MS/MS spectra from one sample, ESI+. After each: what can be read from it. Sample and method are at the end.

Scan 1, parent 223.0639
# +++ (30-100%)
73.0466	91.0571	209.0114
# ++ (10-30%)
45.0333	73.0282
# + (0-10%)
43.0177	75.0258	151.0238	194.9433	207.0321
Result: Reads as metal adduct ion. Retention 7.5 min. Collision energy 45.

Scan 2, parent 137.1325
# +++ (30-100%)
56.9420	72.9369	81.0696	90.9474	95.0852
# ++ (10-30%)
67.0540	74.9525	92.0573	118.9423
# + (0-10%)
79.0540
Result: Ion formula C10H17+; adduct and structure open. Some main peaks are unassigned, so the spectrum may be mixed. The spectrum may be mixed. Retention 7.5 min. Collision energy 35.

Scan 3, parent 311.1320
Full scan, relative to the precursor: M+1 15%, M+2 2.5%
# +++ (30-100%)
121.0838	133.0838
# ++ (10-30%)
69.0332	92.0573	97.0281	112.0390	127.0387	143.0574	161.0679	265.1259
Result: Losses from the precursor: CH2O2 to 265.1259. Fragments with one fitting formula: 127.0387 C6H7O3+, 112.0390 C5H6NO2+, 97.0281 C5H5O2+, 69.0332 C4H5O+. No confident formula. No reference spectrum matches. Retention 7.5 min. Collision energy 35.

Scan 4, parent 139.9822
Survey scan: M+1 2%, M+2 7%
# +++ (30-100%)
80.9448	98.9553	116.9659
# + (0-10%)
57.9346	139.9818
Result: Reads as inorganic or metal-containing ion. Retention 7.5 min. Collision energy 35.

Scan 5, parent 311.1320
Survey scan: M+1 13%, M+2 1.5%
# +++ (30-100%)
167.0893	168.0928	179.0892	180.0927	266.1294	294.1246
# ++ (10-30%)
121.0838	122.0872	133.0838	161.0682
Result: Losses from the precursor: C5H8O4 to 179.0892. No confident formula. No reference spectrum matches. Retention 7.5 min. Collision energy 20.

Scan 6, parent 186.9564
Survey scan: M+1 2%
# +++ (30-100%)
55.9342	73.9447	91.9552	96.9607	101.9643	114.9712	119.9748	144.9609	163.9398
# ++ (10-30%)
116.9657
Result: Reads as inorganic or metal-containing ion. Retention 7.5 min. Collision energy 20.

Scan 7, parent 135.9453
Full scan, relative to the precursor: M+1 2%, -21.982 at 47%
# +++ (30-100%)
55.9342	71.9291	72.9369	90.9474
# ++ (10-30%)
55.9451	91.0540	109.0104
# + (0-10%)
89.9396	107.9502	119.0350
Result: Reads as inorganic or metal-containing ion. Retention 7.5 min. Collision energy 45.

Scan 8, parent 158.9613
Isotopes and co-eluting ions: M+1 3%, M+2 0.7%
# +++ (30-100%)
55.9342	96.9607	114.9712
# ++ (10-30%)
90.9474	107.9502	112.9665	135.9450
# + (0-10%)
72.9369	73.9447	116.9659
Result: Reads as inorganic or metal-containing ion. Retention 7.5 min. Collision energy 20.

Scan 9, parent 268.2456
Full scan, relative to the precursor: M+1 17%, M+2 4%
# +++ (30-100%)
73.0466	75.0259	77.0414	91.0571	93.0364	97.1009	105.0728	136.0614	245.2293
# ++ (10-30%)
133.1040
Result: No confident formula. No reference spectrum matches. Retention 7.5 min. Collision energy 20.

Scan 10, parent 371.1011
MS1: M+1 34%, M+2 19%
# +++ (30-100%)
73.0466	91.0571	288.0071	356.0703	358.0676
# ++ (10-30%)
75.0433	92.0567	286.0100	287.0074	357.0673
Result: Reads as metal adduct ion. Retention 7.6 min. Collision energy 20.

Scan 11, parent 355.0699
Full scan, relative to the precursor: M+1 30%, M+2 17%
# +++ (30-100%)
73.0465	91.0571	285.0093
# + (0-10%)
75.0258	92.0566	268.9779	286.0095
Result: Reads as siloxane background ion. Retention 7.6 min. Collision energy 35.

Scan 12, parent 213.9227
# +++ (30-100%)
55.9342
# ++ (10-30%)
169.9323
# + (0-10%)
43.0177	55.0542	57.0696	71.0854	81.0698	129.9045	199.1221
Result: Reads as inorganic or metal-containing ion. Retention 7.6 min. Collision energy 35.

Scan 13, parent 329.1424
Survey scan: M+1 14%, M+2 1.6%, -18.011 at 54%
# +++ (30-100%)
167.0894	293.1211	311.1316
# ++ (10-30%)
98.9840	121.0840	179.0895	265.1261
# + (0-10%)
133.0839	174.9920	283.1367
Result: Losses from the precursor: H2O to 311.1316, 2 H2O to 293.1211, CH2O2 + H2O to 265.1261, C6H10O5 to 167.0894. No confident formula. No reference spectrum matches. Retention 7.6 min. Collision energy 20.

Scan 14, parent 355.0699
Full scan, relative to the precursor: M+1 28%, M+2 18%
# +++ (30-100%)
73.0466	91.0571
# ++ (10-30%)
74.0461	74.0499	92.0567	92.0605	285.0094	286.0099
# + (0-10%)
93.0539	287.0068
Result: Reads as siloxane background ion. This scan alone may not settle the call. Retention 7.6 min. Collision energy 35.

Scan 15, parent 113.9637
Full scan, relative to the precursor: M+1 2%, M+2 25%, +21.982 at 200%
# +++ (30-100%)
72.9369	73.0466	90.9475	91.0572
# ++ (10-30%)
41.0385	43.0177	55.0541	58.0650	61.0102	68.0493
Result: No confident formula. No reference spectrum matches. Retention 7.6 min. Collision energy 35.

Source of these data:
Organism: Homo sapiens
MS platform: Thermo Orbitrap Fusion Lumos Tribrid
Health: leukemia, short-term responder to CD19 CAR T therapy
Method: reversed-phase positive mode
Material: CAR-T cells
Treatment: rapamycin (mTOR inhibitor)
Run details: outcome: Short term responders
Dataset: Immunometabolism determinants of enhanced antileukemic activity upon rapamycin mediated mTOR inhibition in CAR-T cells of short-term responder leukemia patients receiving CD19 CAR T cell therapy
